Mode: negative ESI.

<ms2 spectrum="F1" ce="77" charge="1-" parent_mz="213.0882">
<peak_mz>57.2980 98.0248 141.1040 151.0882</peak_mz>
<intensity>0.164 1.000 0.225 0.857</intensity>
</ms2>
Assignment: C9H13N2O4-; most likely C9H14N2O4 as [M-H]-. No structure assigned. Likely class: Carboxylic acids and derivatives. Retention 753 s.
Candidates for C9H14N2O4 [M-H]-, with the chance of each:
5-amino-2-(2,5-dioxopyrrolidin-1-yl)pentanoic acid, NCCCC(C(=O)O)N1C(=O)CCC1=O: 0.29
4-oxo-4-[(2-oxopiperidin-3-yl)amino]butanoic acid, O=C(O)CCC(=O)NC1CCCNC1=O: 0.16
5-amino-2-[[(E)-4-oxobut-2-enoyl]amino]pentanoic acid, NCCCC(NC(=O)C=CC=O)C(=O)O: 0.05
not listed: 0.50

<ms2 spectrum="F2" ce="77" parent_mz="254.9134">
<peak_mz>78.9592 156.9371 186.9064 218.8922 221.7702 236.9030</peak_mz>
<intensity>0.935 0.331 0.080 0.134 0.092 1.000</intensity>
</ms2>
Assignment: Reads as inorganic or metal-containing ion. The spectrum may be mixed. Retention 753 s.

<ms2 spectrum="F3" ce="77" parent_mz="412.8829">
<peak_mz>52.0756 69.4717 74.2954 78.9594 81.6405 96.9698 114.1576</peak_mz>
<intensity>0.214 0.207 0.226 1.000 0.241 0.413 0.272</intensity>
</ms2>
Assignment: Reads as inorganic or metal-containing ion. A better scan would help confirm this. Retention 753 s.

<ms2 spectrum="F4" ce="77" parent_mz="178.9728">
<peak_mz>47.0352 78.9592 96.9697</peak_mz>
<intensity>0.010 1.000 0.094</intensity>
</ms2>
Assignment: Tentative composition C2H5NaO6P-. Another ion of the same compound would help confirm this. The spectrum may be mixed. Retention 754 s.

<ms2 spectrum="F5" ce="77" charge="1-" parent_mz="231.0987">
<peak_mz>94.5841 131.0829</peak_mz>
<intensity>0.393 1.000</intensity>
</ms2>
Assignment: Tentatively N2-Succinyl-ornithine, NCCCC(NC(=O)CCC(=O)O)C(=O)O (C9H16N2O5, [M-H]-). Likely class: Carboxylic acids and derivatives. A better scan would help confirm this. Retention 754 s.
Candidates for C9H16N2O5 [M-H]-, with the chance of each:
N2-Succinyl-ornithine, NCCCC(NC(=O)CCC(=O)O)C(=O)O: 0.64
not listed: 0.36

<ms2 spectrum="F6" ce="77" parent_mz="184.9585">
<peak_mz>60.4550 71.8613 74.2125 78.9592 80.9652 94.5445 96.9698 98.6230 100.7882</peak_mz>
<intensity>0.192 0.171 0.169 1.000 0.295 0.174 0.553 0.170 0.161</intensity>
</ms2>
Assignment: Tentative composition C3H5O5S2-. Much of the strong signal is not assigned to this ion. The spectrum may be mixed. Retention 754 s.

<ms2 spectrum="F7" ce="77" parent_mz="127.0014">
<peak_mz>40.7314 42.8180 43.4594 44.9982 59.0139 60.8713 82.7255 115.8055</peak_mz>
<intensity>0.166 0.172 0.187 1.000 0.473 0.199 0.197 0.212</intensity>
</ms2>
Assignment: Probably not a sample metabolite as such: salt cluster ion, C3H4O4Na-. Retention 754 s.

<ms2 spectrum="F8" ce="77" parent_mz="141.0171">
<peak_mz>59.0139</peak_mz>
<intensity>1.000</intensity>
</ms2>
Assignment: Tentative composition C4H6NaO4-. Another ion of the same compound would help confirm this. Retention 755 s.

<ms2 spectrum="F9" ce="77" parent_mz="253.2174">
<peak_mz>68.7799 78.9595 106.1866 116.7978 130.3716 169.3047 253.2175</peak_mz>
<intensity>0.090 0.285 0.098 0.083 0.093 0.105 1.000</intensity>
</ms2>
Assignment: Composition C16H29O2-; not identified further. A better scan would help confirm this. Retention 755 s.

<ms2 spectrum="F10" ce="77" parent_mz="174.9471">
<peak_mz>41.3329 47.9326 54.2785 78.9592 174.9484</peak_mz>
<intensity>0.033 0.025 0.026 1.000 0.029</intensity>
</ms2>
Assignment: Tentative composition CH4O6PS-. A better scan would help confirm this. Retention 755 s.

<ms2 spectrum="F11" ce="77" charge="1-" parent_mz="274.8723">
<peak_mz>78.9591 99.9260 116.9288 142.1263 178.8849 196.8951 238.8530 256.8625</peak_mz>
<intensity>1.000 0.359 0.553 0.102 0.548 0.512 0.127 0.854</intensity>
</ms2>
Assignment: Reads as inorganic or metal-containing ion. Retention 756 s.

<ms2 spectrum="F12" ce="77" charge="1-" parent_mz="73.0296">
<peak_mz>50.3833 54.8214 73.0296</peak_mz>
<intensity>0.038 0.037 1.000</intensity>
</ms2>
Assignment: Composition C3H5O2-; not identified further. A better scan would help confirm this. Retention 756 s.

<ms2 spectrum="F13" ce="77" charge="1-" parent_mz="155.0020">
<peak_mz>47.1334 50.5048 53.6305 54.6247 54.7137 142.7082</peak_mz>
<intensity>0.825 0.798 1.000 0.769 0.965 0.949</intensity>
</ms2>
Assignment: Tentative composition C3H7O5S-. A better scan would help confirm this. Much of the strong signal is not assigned to this ion. Retention 756 s.

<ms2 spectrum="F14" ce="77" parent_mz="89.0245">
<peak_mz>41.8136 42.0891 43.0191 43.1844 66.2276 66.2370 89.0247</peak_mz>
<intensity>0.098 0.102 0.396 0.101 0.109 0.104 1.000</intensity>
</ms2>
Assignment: Neutral losses: CH2O2 to 43.0191. Composition C3H5O3-; not identified further. A better scan would help confirm this. Retention 756 s.

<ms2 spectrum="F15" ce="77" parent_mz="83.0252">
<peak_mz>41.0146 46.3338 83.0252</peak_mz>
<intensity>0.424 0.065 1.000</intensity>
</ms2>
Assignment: Neutral losses: C2H2O to 41.0146. Composition C3H3N2O-; not identified further. A better scan would help confirm this. Retention 757 s.
Candidates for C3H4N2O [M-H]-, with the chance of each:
1,3-Dihydroimidazol-2-one, O=c1[nH]cc[nH]1: 0.26
Cyanoacetamide, N#CCC(N)=O: 0.04
4H-1,3-oxazol-5-imine, N=C1CN=CO1: 0.04
not listed: 0.66

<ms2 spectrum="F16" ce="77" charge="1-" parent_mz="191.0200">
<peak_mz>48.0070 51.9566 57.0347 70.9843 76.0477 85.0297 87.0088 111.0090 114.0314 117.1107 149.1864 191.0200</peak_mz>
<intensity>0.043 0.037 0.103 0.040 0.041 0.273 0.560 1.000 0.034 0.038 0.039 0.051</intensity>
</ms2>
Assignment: Tentatively Citric acid, O=C(O)CC(O)(CC(=O)O)C(=O)O (C6H8O7, [M-H]-). Likely class: Carboxylic acids and derivatives. Retention 757 s.
Candidates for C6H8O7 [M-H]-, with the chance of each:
Citric acid, O=C(O)CC(O)(CC(=O)O)C(=O)O: 0.51
not listed: 0.49

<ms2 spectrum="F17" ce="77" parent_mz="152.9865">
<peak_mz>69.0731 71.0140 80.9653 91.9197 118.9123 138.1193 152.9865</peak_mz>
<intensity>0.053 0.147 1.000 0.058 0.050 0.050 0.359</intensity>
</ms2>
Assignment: C3H5O5S-; most likely C3H6O5S as [M-H]-. No structure assigned. Retention 757 s.
Candidates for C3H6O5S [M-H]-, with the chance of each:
3-Sulfopropanoic acid, O=C(O)CCS(=O)(=O)O: 0.24
1,1-dihydroxyprop-2-ene-1-sulfonic acid, C=CC(O)(O)S(=O)(=O)O: 0.06
1-hydroxy-2-oxopropane-1-sulfonic acid, CC(=O)C(O)S(=O)(=O)O: 0.04
not listed: 0.66

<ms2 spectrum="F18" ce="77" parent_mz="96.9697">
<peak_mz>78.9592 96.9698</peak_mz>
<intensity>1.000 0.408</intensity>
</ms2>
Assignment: Neutral losses: H2O to 78.9592. Composition CH2ClO3-; not identified further. A better scan would help confirm this. Retention 758 s.
Candidates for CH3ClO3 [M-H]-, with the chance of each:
chloromethanetriol, OC(O)(O)Cl: 0.30
chloro(trioxidanyl)methane, OOOCCl: 0.04
not listed: 0.66

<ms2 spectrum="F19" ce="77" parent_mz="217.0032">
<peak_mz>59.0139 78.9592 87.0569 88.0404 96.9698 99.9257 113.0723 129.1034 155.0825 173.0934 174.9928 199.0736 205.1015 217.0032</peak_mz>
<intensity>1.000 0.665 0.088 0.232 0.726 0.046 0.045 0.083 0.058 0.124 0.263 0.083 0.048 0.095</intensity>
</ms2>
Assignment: Reads as inorganic or metal-containing ion. A better scan would help confirm this. The spectrum may be mixed. Retention 758 s.

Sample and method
Species: Escherichia coli
Acquired on: Thermo Orbitrap Exploris 240
Material: bacterial cell pellet
Strain: clinical isolate
Treatment: untreated growth control
Time: 0 h
Title: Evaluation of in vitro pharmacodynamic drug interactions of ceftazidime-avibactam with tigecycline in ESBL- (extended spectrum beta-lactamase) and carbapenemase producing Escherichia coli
